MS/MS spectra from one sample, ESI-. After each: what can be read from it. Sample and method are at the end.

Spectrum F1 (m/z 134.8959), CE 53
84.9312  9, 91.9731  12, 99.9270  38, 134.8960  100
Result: Reads as inorganic or metal-containing ion. Confidence 0.80. Eluted at 4.6 min.

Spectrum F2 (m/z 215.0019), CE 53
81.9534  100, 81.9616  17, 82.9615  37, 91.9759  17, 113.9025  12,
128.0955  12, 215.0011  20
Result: Reads as inorganic or metal-containing ion. Confidence 0.80. Eluted at 4.6 min.

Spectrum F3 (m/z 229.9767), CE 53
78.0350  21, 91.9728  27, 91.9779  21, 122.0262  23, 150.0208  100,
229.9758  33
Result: Ion formula probably C7H4NO6S-. A better scan would help confirm this. Confidence 0.78. Eluted at 4.6 min.
Peaks: 78.0350: C5H4N-; 150.0208: C7H4NO3-; 229.9758: C7H4NO6S- precursor

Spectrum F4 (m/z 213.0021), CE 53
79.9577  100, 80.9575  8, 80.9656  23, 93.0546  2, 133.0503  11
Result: Reads as inorganic or metal-containing ion. Confidence 0.80. The spectrum may be mixed. Eluted at 4.7 min.

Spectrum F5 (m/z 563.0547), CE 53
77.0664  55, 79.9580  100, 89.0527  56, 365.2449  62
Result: Reads as inorganic or metal-containing ion. A better scan would help confirm this. Confidence 0.78. Eluted at 4.7 min.

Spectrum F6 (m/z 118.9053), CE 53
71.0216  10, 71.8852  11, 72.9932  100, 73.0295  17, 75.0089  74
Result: No confident match or formula. The spectrum may be mixed. Eluted at 4.7 min.

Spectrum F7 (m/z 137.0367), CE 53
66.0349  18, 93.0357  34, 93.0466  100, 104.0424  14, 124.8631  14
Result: Ion formula probably C6H5N2O2-. Confidence 0.81. The spectrum may be mixed. Eluted at 4.7 min.
Peaks: 66.0349: C4H4N-; 93.0466: C5H5N2-

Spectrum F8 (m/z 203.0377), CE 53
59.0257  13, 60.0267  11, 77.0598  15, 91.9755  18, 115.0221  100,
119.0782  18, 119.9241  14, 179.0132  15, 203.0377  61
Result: Tentative formulas, best first: C8H11O4S- (score 0.35, explains 27%). Eluted at 4.7 min.

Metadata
Organism: Rattus norvegicus
Mass spectrometer: Thermo Q Exactive Orbitrap
Preparation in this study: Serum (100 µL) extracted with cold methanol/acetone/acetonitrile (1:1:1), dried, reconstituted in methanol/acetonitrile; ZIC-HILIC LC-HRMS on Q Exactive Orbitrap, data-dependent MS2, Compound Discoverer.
Sample metadata: health: chronic social isolation (depression model); time: 3 weeks treatment; material: serum; treatment: vehicle (saline); group: Chronic social isolation
Project: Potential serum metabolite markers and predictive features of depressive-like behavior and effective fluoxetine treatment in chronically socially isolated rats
